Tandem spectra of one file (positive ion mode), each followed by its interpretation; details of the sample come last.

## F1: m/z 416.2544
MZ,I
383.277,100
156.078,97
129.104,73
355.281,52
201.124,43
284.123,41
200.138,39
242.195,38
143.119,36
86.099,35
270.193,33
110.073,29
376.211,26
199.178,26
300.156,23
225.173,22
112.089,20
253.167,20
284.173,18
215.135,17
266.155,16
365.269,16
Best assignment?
Small ions: 143.119 C7H15N2O+. It comes off at 203 s.

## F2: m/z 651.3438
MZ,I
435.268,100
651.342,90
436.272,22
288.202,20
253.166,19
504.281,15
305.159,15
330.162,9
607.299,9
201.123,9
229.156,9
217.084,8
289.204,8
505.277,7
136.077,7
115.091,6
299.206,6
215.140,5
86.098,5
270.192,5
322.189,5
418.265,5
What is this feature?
Ion C29H47N8O9+, likely [M+H]+ of C29H46N8O9; structure open. (p = 0.80). It comes off at 203 s.
Peak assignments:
m/z 201.123 C9H17N2O3+
m/z 270.192 C12H24N5O2+
m/z 288.202 C12H26N5O3+
m/z 299.206 C14H27N4O3+
m/z 418.265 C18H36N5O6+
m/z 504.281 C25H38N5O6+
m/z 651.342 C29H47N8O9+ (precursor)

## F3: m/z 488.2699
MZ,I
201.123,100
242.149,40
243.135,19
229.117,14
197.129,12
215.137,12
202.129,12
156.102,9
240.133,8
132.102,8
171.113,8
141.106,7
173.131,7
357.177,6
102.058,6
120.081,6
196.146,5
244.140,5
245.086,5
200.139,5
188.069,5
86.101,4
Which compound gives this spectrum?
Ion C21H38N5O8+, likely [M+H]+ of C21H37N5O8; structure open. (p = 0.89). It comes off at 204 s.
Peak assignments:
m/z 120.081 C8H10N+
m/z 132.102 C6H14NO2+
m/z 156.102 C8H14NO2+
m/z 171.113 C8H15N2O2+
m/z 173.131 C13H17+
m/z 197.129 C10H17N2O2+
m/z 200.139 C9H18N3O2+
m/z 201.123 C9H17N2O3+
m/z 229.117 C10H17N2O4+
m/z 240.133 C11H18N3O3+
m/z 242.149 C11H20N3O3+
m/z 245.086 C8H13N4O5+

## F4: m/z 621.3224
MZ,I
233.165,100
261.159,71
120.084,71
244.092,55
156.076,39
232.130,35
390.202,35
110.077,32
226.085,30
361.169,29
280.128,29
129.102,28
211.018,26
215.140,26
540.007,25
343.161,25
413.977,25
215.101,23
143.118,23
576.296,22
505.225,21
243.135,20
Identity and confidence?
Ion formula probably C29H45N6O9+. (p = 0.52). It comes off at 204 s.
Candidates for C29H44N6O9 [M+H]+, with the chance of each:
CC(C)CC(NC(=O)C(NC(=O)C(N)CCC(=O)O)C(C)C)C(=O)NC(Cc1ccccc1)C(=O)NC(CC(N)=O)C(=O)O: 0.08
CC(C)CC(NC(=O)C(N)Cc1ccccc1)C(=O)NC(CC(=O)O)C(=O)NC(CCC(N)=O)C(=O)NC(C(=O)O)C(C)C: 0.05
something else: 0.87
Peak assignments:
m/z 129.102 C6H13N2O+
m/z 143.118 C7H15N2O+
m/z 156.076 C6H10N3O2+
m/z 215.101 C9H15N2O4+
m/z 226.085 C14H12NO2+
m/z 232.130 C9H18N3O4+
m/z 233.165 C14H21N2O+
m/z 244.092 C9H14N3O5+
m/z 261.159 C15H21N2O2+
m/z 280.128 C13H18N3O4+
m/z 343.161 C14H23N4O6+
m/z 390.202 C20H28N3O5+
m/z 505.225 C24H33N4O8+

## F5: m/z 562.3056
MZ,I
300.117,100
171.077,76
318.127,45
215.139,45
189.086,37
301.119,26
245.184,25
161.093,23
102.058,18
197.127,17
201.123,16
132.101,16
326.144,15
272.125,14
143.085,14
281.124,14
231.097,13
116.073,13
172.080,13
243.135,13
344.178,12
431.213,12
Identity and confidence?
Ion formula probably C24H44N5O10+. (p = 0.72). It comes off at 205 s.
Peak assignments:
m/z 132.101 C6H14NO2+
m/z 143.085 C11H11+
m/z 161.093 C6H13N2O3+
m/z 171.077 C7H11N2O3+
m/z 189.086 C7H13N2O4+
m/z 197.127 C10H17N2O2+
m/z 201.123 C9H17N2O3+
m/z 215.139 C10H19N2O3+
m/z 231.097 C9H15N2O5+
m/z 243.135 C11H19N2O4+
m/z 245.184 C12H25N2O3+
m/z 300.117 C12H18N3O6+

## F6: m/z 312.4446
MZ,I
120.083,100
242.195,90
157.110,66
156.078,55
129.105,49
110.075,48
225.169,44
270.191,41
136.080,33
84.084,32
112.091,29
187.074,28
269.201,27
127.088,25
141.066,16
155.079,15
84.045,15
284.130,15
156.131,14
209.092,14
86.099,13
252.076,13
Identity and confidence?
Small ions: 84.045 C4H6NO+. It comes off at 206 s.

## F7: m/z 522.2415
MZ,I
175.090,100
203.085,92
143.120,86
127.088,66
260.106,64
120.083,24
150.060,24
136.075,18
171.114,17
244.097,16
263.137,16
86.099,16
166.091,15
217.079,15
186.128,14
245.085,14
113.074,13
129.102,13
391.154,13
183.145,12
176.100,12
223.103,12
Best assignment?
Ion formula probably C21H40N5O6S2+. (p = 0.69). It comes off at 209 s.
Peak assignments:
m/z 120.083 C5H14NS+
m/z 129.102 C6H13N2O+
m/z 136.075 C8H10NO+
m/z 175.090 C7H15N2OS+
m/z 186.128 C13H16N+
m/z 217.079 C12H13N2S+

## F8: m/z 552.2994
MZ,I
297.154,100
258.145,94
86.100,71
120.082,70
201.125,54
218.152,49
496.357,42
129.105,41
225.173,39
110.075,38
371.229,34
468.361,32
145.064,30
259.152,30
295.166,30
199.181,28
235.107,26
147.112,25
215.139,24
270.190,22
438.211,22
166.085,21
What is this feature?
Ion formula probably C26H42N5O8+. This scan alone may not settle the call. (p = 0.76). It comes off at 210 s.
Peak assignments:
m/z 145.064 C10H9O+
m/z 147.112 C6H15N2O2+
m/z 166.085 C9H12NO2+
m/z 199.181 C11H23N2O+
m/z 201.125 C9H17N2O3+
m/z 215.139 C10H19N2O3+
m/z 235.107 C12H15N2O3+
m/z 258.145 C11H20N3O4+
m/z 259.152 C13H23O5+
m/z 270.190 C12H24N5O2+
m/z 295.166 C15H23N2O4+
m/z 371.229 C17H31N4O5+

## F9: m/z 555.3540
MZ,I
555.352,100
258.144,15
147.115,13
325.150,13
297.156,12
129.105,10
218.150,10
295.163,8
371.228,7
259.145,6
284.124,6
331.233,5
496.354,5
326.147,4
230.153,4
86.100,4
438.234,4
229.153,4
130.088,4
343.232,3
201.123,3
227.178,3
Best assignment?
Unknown. It comes off at 211 s.

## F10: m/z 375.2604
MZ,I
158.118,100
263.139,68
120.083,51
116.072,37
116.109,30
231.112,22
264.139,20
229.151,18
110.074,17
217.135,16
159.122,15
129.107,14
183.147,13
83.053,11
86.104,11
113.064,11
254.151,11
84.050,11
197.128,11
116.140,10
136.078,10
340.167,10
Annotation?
Small ions: 158.118 C8H16NO2+. It comes off at 211 s.

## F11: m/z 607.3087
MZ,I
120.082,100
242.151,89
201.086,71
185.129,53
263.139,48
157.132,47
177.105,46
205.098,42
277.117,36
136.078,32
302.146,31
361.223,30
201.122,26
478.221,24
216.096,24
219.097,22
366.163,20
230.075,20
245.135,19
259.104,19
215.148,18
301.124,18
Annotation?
Ion C28H43N6O9+, likely [M+H]+ of C28H42N6O9; structure open. This scan alone may not settle the call. (p = 0.71). It comes off at 212 s.
Peak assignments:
m/z 157.132 C8H17N2O+
m/z 185.129 C9H17N2O2+
m/z 201.122 C9H17N2O3+
m/z 205.098 C11H13N2O2+
m/z 245.135 C8H17N6O3+
m/z 263.139 C14H19N2O3+

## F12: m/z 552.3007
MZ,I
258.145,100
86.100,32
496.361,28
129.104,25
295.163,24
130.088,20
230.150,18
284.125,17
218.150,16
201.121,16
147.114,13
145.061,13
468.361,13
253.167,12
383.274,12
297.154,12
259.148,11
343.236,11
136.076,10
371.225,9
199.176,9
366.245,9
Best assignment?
Ion formula probably C26H42N5O8+. (p = 0.56). It comes off at 212 s.
Peak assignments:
m/z 136.076 C8H10NO+
m/z 145.061 C5H9N2O3+
m/z 218.150 C9H20N3O3+
m/z 230.150 C10H20N3O3+
m/z 258.145 C11H20N3O4+
m/z 343.236 C21H31N2O2+
m/z 366.245 C17H36NO7+

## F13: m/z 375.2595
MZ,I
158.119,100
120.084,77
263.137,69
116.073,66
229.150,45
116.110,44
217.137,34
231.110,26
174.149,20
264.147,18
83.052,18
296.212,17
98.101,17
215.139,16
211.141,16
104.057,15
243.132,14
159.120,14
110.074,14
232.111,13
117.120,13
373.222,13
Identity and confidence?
No annotation. It comes off at 213 s.

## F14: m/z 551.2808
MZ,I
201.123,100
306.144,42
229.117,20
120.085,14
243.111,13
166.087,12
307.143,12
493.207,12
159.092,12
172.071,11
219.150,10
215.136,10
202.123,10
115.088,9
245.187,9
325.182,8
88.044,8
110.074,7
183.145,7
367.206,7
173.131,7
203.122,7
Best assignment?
Ion C25H39N6O8+, likely [M+H]+ of C25H38N6O8; structure open. This scan alone may not settle the call. (p = 0.91). It comes off at 218 s.
Peak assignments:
m/z 159.092 C10H11N2+
m/z 166.087 C9H12NO2+
m/z 172.071 C6H10N3O3+
m/z 173.131 C13H17+
m/z 201.123 C9H17N2O3+
m/z 219.150 C13H19N2O+
m/z 229.117 C10H17N2O4+
m/z 306.144 C15H20N3O4+

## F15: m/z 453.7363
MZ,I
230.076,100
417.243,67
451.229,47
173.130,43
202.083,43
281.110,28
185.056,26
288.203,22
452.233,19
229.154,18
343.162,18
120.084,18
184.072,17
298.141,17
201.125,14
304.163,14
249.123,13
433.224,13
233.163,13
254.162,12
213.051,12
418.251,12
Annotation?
Unassigned. It comes off at 222 s.

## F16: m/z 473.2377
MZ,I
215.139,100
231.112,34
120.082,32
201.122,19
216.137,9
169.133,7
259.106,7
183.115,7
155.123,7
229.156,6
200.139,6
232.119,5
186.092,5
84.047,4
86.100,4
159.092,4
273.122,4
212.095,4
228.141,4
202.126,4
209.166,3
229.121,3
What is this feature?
Ion C24H33N4O6+, likely [M+H]+ of C24H32N4O6; structure open. (p = 0.89). It comes off at 233 s.
Candidates, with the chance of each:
CC(C)C(NC(=O)C1CCCN1C(=O)C(Cc1ccccc1)NC(=O)C1CCC(=O)N1)C(=O)O as [M+H]+ (in silico): 0.17
CC(C)C(NC(=O)C1CCCN1C(=O)C(Cc1ccccc1)NC(=O)C(N)CCC(=O)O)C(=O)O as [M+H-H2O]+ (in silico): 0.03
something else: 0.80
Peak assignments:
m/z 159.092 C10H11N2+
m/z 169.133 C9H17N2O+
m/z 183.115 C14H15+
m/z 186.092 C12H12NO+
m/z 200.139 C9H18N3O2+
m/z 201.122 C9H17N2O3+
m/z 215.139 C10H19N2O3+
m/z 216.137 C14H18NO+
m/z 229.156 C11H21N2O3+
m/z 231.112 C13H15N2O2+
m/z 259.106 C14H15N2O3+
m/z 273.122 C15H17N2O3+

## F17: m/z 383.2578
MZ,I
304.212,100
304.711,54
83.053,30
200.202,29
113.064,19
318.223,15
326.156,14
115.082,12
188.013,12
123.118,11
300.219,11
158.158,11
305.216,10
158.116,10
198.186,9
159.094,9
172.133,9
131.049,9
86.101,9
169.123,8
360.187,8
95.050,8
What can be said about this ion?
Unknown. It comes off at 245 s.

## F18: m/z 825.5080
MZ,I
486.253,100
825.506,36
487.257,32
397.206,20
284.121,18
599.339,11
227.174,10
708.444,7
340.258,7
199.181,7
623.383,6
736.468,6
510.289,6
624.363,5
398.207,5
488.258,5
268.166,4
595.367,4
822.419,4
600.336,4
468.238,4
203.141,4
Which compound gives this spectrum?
Ion formula probably C39H69N8O11+. (p = 0.76). It comes off at 245 s.
Peak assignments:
m/z 199.181 C11H23N2O+
m/z 268.166 C13H22N3O3+
m/z 340.258 C18H34N3O3+
m/z 825.506 C39H69N8O11+ (precursor)

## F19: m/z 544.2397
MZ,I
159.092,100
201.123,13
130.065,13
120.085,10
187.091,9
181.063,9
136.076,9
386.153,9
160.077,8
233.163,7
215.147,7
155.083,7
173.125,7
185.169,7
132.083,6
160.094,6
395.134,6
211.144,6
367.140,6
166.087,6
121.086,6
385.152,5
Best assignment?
Ion C26H34N5O8+, likely [M+H]+ of C26H33N5O8; structure open. This scan alone may not settle the call. (p = 0.71). It comes off at 248 s.
Peak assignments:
m/z 121.086 C5H13O3+
m/z 130.065 C9H8N+
m/z 136.076 C8H10NO+
m/z 159.092 C10H11N2+
m/z 166.087 C9H12NO2+
m/z 181.063 C13H9O+
m/z 201.123 C9H17N2O3+
m/z 211.144 C11H19N2O2+
m/z 233.163 C14H21N2O+
m/z 386.153 C16H24N3O8+
m/z 395.134 C20H19N4O5+

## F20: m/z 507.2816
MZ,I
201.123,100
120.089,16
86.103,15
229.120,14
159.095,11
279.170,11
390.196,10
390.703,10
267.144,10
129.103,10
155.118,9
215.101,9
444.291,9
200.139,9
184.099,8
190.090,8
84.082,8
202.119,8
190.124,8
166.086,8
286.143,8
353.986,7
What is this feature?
Ion C25H39N4O7+, likely [M+H]+ of C25H38N4O7; structure open. This scan alone may not settle the call. (p = 0.76). It comes off at 248 s.
Candidates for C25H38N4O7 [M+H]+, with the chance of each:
CC(C)CC(NC(=O)C(NC(=O)C(N)CCC(=O)O)C(C)C)C(=O)NC(Cc1ccccc1)C(=O)O: 0.14
something else: 0.86
Peak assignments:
m/z 155.118 C8H15N2O+
m/z 166.086 C9H12NO2+
m/z 200.139 C9H18N3O2+
m/z 201.123 C9H17N2O3+
m/z 202.119 C8H16N3O3+
m/z 215.101 C9H15N2O4+
m/z 279.170 C15H23N2O3+
m/z 286.143 C17H20NO3+

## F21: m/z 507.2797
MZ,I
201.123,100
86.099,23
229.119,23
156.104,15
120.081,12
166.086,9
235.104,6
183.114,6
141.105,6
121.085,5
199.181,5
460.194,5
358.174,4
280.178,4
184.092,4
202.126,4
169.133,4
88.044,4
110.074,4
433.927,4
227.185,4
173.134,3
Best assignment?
Ion C25H39N4O7+, likely [M+H]+ of C25H38N4O7; structure open. (p = 0.81). It comes off at 250 s.
Candidates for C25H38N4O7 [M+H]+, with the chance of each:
CC(C)CC(NC(=O)C(NC(=O)C(N)CCC(=O)O)C(C)C)C(=O)NC(Cc1ccccc1)C(=O)O: 0.19
CCC(C)C(NC(=O)C(N)CC(=O)O)C(=O)NC(C(=O)NC(Cc1ccccc1)C(=O)O)C(C)CC (in silico): 0.03
something else: 0.78
Peak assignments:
m/z 120.081 C8H10N+
m/z 166.086 C9H12NO2+
m/z 169.133 C9H17N2O+
m/z 184.092 C4H14N3O5+
m/z 199.181 C11H23N2O+
m/z 201.123 C9H17N2O3+
m/z 229.119 C10H17N2O4+
m/z 358.174 C19H24N3O4+

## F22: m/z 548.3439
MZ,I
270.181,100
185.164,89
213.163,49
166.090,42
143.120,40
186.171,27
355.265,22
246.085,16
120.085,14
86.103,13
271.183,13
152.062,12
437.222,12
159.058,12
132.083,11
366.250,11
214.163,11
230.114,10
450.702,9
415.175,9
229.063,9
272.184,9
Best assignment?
Ion C28H46N5O6+, likely [M+H]+ of C28H45N5O6; structure open. Likely class: Polypeptides. This scan alone may not settle the call. (p = 0.93). It comes off at 251 s.
Peak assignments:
m/z 185.164 C10H21N2O+
m/z 186.171 C8H20N5+
m/z 213.163 C16H21+
m/z 246.085 C12H12N3O3+
m/z 270.181 C13H24N3O3+
m/z 355.265 C24H35O2+

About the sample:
Organism or sample type: Homo sapiens
Mass spectrometer: maXis
Method: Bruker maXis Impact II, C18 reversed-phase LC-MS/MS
Clinical group: cystic fibrosis
Material: sputum
Extract: ethyl acetate and methanol
Title: Longitudinal CF Sputum Samples
Repository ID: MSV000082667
